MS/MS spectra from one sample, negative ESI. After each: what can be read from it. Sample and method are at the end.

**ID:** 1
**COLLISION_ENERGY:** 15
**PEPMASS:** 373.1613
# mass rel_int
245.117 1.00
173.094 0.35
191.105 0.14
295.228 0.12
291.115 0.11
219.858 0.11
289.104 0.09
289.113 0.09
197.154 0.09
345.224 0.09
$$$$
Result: Best ion formula, uncertain: C19H26NaO6-. Another ion of the same compound would help confirm this. Retention time: 7.7 min.
Peak formulas, by exact mass: m/z 173.094 C10H14NaO-; m/z 191.105 C10H16NaO2- (C9H10O4 lost); m/z 197.154 C12H21O2- (C7H5NaO4 lost); m/z 289.104 C14H18NaO5- (C5H8O lost)

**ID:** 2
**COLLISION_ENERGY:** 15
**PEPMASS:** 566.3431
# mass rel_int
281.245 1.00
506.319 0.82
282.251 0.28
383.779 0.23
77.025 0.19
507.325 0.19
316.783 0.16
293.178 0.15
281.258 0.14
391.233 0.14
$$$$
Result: Best ion formula, uncertain: C27H53NO9P-. Some main peaks are unassigned, so the spectrum may be mixed. Retention time: 8.9 min.

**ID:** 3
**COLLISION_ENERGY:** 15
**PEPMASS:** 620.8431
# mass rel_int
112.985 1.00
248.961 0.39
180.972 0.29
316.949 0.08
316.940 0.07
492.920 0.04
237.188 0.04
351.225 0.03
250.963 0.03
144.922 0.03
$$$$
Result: Reads as inorganic or metal-containing ion. Retention time: 13.3 min.

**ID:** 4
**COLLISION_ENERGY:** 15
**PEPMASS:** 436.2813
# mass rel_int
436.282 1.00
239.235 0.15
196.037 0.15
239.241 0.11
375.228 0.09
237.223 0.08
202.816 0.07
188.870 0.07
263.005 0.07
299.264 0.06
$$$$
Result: Ion formula C21H43NO6P-; adduct and structure open. A better scan would help confirm this. Retention time: 9.0 min.

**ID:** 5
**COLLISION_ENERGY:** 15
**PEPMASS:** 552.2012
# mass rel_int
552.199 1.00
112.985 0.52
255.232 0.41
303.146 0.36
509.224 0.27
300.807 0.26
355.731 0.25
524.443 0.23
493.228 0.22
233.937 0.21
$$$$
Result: No confident match or formula. Retention time: 8.8 min.

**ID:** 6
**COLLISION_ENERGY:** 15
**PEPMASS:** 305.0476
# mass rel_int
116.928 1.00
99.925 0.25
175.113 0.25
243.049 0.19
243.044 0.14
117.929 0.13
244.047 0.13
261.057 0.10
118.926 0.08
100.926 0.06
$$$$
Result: Reads as inorganic or metal-containing ion. Retention time: 8.1 min.

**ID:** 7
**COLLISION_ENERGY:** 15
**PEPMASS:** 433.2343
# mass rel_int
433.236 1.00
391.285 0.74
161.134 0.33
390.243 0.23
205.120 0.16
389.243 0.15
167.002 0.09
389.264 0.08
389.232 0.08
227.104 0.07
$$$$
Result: Precursor loses CO2 to 389.243. Retention time: 8.1 min.

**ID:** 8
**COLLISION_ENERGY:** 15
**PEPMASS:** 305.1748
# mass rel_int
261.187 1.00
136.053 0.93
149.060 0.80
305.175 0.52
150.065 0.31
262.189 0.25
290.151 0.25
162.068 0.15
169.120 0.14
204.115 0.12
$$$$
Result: Likely formula C18H26O4 ([M-H]-, ion C18H25O4-). Retention time: 7.7 min.
Peak formulas, by exact mass: m/z 149.060 C9H9O2- (C9H16O2 lost); m/z 261.187 C17H25O2- (CO2 lost); m/z 305.175 C18H25O4- (precursor)
Structure candidates for C18H26O4 [M-H]-, most likely first: 5'-Carboxy-gamma-chromanol, Cc1c(O)cc2c(c1C)OC(C)(CCCC(C)C(=O)O)CC2 (0.38); none of these (0.62)

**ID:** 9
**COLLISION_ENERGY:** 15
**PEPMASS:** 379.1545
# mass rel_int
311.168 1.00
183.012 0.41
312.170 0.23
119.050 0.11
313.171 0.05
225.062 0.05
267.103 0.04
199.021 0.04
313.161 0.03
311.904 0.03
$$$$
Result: Best ion formula, uncertain: C18H28NaO5S-. Another ion of the same compound would help confirm this. Retention time: 13.0 min.
Peak formulas, by exact mass: m/z 119.050 C8H7O-; m/z 183.012 C8H7O3S- (C10H21NaO2 lost)

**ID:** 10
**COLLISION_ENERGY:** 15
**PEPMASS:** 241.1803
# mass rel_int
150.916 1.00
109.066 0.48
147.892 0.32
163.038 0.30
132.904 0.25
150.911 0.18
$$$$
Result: Best ion formula, uncertain: C14H25O3-. May be an in-source fragment. Some main peaks are unassigned, so the spectrum may be mixed. Retention time: 7.8 min.

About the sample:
Instrument: Waters SYNAPT G2-S
